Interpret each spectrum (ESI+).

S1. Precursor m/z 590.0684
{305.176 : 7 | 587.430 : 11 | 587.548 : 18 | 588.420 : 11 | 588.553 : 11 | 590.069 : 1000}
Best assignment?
Likely inorganic or metal-containing ion. A better scan would help confirm this. Confidence 0.77. RT = 10.2 min

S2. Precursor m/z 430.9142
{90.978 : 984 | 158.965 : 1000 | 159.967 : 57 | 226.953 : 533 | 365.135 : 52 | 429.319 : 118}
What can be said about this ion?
Likely inorganic or metal-containing ion. Confidence 0.80. RT = 11.6 min

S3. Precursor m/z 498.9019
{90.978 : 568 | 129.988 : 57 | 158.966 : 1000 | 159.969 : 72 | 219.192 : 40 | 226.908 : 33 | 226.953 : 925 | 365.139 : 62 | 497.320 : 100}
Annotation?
Probably not a sample metabolite as such: salt cluster ion, C7H3O10F6Na6+. Confidence 0.96. RT = 11.4 min

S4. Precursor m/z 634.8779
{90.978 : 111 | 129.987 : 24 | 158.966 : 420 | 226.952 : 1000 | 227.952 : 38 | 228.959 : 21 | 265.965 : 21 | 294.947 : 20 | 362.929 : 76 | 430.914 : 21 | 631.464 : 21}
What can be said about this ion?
Likely inorganic or metal-containing ion. Confidence 0.80. RT = 11.6 min

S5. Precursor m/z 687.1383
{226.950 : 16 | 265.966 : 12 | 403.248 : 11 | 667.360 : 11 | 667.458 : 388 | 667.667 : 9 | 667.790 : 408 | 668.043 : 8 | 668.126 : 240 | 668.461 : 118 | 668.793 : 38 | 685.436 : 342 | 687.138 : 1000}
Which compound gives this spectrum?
Likely inorganic or metal-containing ion. A better scan would help confirm this. Confidence 0.76. RT = 11.4 min

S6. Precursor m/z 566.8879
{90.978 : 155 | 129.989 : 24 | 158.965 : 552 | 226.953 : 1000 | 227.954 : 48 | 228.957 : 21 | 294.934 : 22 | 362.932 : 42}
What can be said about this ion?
Likely inorganic or metal-containing ion. Confidence 0.80. RT = 12.0 min

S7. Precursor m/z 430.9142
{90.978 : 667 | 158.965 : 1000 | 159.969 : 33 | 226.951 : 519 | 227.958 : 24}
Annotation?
Likely inorganic or metal-containing ion. Confidence 0.80. RT = 12.2 min

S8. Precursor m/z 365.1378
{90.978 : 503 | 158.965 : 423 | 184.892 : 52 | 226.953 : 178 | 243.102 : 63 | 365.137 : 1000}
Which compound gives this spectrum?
Tentative composition C20H22NaO5+. A better scan would help confirm this. RT = 10.3 min

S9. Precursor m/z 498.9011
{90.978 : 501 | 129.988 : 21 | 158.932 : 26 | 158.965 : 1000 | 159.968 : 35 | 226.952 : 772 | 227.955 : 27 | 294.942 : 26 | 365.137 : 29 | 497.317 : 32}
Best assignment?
Probably not a sample metabolite as such: salt cluster ion, C7H3O10F6Na6+. Confidence 0.96. RT = 12.0 min

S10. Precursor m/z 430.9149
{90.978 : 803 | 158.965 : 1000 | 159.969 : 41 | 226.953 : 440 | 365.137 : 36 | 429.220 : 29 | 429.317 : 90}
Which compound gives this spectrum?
Likely inorganic or metal-containing ion. Confidence 0.80. RT = 11.1 min

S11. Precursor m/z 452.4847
{200.202 : 107 <C12H26NO+> | 228.230 : 41 <C14H30NO+> | 452.484 : 1000 <precursor>}
What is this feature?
Tentative composition C30H62NO+. A better scan would help confirm this. Confidence 0.88. RT = 11.7 min.
Chance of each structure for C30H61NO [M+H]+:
  N-octadecyldodecanamide, CCCCCCCCCCCCCCCCCCNC(=O)CCCCCCCCCCC, p=0.29
  N-hexadecyltetradecanamide, CCCCCCCCCCCCCCCCNC(=O)CCCCCCCCCCCCC, p=0.17
  2-decyl-3-methylnonadecanamide, CCCCCCCCCCCCCCCCC(C)C(CCCCCCCCCC)C(N)=O, p=0.10
  N-tetradecylhexadecanamide, CCCCCCCCCCCCCCCC(=O)NCCCCCCCCCCCCCC, p=0.03
  none of these, p=0.41

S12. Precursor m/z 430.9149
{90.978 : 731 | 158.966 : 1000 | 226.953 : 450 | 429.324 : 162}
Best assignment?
Likely inorganic or metal-containing ion. Confidence 0.80. RT = 10.6 min

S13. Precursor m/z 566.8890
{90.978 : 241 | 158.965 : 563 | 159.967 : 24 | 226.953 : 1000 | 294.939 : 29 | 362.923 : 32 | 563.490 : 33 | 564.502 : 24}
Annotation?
Likely inorganic or metal-containing ion. Confidence 0.80. RT = 11.1 min

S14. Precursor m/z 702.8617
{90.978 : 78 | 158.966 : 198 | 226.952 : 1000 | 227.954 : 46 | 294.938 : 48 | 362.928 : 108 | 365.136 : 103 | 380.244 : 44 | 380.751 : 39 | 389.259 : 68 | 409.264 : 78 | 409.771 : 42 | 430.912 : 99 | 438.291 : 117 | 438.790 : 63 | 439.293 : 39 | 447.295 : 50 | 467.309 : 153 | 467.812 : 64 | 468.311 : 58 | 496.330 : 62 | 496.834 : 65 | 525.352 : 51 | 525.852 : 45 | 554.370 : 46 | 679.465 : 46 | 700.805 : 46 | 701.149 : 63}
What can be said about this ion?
Probably not a sample metabolite as such: salt cluster ion, C7H14O21P2Na9+. Confidence 0.82. RT = 12.0 min

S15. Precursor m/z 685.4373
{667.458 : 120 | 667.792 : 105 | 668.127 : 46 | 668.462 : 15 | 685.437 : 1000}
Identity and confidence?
Tentative composition C42H63NaO4P+. This ion alone may not settle the call. RT = 11.3 min

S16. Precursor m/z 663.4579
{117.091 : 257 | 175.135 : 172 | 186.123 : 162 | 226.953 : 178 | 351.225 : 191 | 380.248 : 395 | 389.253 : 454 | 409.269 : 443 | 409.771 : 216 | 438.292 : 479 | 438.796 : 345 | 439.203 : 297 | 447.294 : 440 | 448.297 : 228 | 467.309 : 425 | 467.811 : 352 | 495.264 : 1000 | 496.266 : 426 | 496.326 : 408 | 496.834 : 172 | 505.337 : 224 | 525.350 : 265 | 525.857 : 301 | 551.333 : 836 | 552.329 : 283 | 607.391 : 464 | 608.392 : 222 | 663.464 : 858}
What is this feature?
Neutral losses: C4H8 to 607.391. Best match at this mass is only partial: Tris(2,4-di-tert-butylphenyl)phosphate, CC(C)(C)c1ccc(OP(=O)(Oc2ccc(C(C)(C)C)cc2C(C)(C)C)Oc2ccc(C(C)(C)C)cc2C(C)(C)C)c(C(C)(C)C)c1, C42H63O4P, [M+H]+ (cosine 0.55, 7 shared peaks). RT = 11.4 min

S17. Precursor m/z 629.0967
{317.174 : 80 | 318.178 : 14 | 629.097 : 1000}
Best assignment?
Likely inorganic or metal-containing ion. A better scan would help confirm this. Confidence 0.78. RT = 10.7 min

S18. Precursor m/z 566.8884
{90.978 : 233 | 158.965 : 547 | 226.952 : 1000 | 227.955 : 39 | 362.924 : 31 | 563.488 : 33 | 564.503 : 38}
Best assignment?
Likely inorganic or metal-containing ion. Confidence 0.80. RT = 11.4 min

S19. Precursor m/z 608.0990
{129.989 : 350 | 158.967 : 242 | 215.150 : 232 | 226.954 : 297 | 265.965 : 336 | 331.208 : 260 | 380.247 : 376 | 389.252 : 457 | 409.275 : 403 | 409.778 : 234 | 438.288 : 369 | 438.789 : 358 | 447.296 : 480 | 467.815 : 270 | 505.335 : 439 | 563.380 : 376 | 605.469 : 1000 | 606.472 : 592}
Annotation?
Likely inorganic or metal-containing ion. A better scan would help confirm this. Confidence 0.69. RT = 10.5 min

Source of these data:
Organism: Homo sapiens
MS platform: impact
Sample metadata: method: C18 RP-UHPLC, positive mode, Bruker Maxis Impact; material: Urine
Project: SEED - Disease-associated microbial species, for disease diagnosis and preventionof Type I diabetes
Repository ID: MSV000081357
